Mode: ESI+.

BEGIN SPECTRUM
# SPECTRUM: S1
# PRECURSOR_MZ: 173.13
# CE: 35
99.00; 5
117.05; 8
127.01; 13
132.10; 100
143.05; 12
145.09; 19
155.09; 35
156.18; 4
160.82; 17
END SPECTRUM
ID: Ion formula probably C8H17N2O2+. This ion alone may not settle the call. It comes off at 722 s.

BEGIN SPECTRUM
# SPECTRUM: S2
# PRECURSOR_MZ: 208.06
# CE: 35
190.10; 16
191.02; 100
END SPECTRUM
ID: Ion formula probably C10H11ClN3+. A better scan would help confirm this. It comes off at 727 s.

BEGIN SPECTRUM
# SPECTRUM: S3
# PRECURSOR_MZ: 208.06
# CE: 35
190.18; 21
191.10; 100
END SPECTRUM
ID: Ion formula probably C10H11ClN3+. A better scan would help confirm this. It comes off at 732 s.

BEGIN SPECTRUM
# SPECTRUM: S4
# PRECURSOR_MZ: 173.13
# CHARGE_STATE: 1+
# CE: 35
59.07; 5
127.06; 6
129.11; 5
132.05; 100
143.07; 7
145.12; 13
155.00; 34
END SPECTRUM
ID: Ion formula probably C8H17N2O2+. This ion alone may not settle the call. It comes off at 741 s.

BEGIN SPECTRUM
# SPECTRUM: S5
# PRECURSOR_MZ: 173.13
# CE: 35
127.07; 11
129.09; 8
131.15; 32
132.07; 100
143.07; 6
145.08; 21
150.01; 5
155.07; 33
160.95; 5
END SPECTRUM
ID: Ion formula probably C8H17N2O2+. This ion alone may not settle the call. It comes off at 743 s.

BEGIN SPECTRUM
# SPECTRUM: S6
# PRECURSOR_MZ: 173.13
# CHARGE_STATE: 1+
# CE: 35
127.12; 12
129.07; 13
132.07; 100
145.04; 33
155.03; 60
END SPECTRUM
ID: Ion formula probably C8H17N2O2+. This ion alone may not settle the call. It comes off at 745 s.

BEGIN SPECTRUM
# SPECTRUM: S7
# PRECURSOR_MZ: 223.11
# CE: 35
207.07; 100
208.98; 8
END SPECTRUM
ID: Ion formula probably C11H15N2O3+. This ion alone may not settle the call. It comes off at 747 s.

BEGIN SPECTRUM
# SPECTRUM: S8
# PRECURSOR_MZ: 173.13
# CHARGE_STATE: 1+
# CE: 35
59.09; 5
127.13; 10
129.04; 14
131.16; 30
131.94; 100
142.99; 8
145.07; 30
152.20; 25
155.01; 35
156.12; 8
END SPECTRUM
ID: Ion formula probably C8H17N2O2+. This ion alone may not settle the call. It comes off at 749 s.

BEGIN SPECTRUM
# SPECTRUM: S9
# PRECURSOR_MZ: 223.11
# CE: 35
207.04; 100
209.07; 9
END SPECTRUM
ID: Reads as siloxane background ion. A better scan would help confirm this. It comes off at 750 s.

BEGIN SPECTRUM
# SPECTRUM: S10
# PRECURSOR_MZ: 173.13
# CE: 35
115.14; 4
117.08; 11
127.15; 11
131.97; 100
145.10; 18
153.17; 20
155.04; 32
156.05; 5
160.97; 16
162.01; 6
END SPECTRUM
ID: Ion formula probably C8H17N2O2+. This ion alone may not settle the call. It comes off at 764 s.

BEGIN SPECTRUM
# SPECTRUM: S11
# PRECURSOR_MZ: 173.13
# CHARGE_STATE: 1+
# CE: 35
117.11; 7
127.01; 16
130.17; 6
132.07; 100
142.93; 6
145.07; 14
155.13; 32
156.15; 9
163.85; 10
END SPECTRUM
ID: Ion formula probably C8H17N2O2+. This ion alone may not settle the call. It comes off at 766 s.

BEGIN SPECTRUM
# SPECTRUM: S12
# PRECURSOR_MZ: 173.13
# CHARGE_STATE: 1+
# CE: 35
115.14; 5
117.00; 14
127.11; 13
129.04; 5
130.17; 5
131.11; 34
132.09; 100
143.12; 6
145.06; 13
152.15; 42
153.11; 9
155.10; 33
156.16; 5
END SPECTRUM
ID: Ion formula probably C8H17N2O2+. This ion alone may not settle the call. It comes off at 768 s.

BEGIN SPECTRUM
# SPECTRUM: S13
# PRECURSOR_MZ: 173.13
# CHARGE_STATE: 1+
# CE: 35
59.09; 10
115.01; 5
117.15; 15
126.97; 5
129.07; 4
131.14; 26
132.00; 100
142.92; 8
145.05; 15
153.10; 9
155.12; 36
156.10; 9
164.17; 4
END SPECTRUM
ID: Ion formula probably C8H17N2O2+. This ion alone may not settle the call. It comes off at 770 s.

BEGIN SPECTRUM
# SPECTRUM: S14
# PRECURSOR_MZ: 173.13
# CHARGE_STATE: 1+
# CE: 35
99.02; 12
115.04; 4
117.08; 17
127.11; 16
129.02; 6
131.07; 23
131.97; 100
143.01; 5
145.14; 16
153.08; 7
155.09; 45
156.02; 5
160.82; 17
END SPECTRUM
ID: Ion formula probably C8H17N2O2+. This ion alone may not settle the call. It comes off at 772 s.

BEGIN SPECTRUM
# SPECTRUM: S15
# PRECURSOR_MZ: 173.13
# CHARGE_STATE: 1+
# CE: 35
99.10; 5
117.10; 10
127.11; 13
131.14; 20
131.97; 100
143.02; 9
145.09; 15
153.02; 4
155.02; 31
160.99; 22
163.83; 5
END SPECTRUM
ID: Ion formula probably C8H17N2O2+. This ion alone may not settle the call. It comes off at 774 s.

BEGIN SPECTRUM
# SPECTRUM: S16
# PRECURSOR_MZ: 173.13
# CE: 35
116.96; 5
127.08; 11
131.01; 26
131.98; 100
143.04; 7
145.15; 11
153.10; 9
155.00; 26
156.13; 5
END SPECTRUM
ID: Ion formula probably C8H17N2O2+. This ion alone may not settle the call. It comes off at 778 s.

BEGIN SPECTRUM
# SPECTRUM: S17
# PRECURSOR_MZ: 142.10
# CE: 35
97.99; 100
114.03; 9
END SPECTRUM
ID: Ion formula probably C6H12N3O+. A better scan would help confirm this. It comes off at 801 s.

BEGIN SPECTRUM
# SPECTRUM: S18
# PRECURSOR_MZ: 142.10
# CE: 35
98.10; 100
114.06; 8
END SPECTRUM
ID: Ion formula probably C6H12N3O+. It comes off at 852 s.

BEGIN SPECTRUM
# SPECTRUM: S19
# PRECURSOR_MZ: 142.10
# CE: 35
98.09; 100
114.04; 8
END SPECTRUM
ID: Ion formula probably C6H12N3O+. A better scan would help confirm this. The spectrum may be mixed. It comes off at 855 s.

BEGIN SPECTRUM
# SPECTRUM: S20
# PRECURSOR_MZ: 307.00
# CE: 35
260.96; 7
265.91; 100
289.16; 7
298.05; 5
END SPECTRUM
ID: Reads as inorganic or metal-containing ion. It comes off at 860 s.

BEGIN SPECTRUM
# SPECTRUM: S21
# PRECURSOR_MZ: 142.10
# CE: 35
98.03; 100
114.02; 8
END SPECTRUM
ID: Ion formula probably C6H12N3O+. A better scan would help confirm this. It comes off at 862 s.

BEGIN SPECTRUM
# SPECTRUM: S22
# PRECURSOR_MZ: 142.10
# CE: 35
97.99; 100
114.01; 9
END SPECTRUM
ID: Ion formula probably C6H12N3O+. A better scan would help confirm this. It comes off at 863 s.

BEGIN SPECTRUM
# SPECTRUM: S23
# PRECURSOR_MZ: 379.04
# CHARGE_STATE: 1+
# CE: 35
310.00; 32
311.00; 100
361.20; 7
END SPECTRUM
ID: Reads as inorganic or metal-containing ion. A better scan would help confirm this. It comes off at 864 s.

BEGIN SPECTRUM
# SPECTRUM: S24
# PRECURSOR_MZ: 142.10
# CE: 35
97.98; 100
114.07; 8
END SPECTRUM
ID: Ion formula probably C6H12N3O+. A better scan would help confirm this. It comes off at 865 s.

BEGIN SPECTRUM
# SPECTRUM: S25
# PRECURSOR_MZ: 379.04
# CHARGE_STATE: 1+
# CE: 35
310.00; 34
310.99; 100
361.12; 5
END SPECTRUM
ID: Reads as inorganic or metal-containing ion. A better scan would help confirm this. It comes off at 865 s.

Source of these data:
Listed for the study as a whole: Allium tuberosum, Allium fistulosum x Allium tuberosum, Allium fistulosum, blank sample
Instrument: LTQ-FT (Thermo Fisher Scientific)
This injection: cultivar: Kinumidori; tissue: leaf; organism: Allium tuberosum
Study: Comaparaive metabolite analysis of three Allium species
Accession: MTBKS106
